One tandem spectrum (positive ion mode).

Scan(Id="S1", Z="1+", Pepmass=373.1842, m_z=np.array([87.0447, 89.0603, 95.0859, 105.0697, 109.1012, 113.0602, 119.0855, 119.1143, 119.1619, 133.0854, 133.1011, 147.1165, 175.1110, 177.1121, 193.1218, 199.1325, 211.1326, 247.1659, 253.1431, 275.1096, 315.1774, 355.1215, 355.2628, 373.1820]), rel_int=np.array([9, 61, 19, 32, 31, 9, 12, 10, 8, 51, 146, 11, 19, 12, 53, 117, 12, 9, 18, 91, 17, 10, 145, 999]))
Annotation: Low-mass fragments fit 147.1165 C11H15+, 119.0855 C9H11+, 113.0602 C6H9O2+, 109.1012 C8H13+, 105.0697 C8H9+, 95.0859 C7H11+, 89.0603 C4H9O2+, 87.0447 C4H7O2+. Eluted at 4.8 min.

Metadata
Sample origin: Homo sapiens
Mass spectrometer: Q Exactive
Method: Q Exactive
Material: feces
Title: AMG SeedGrant
MassIVE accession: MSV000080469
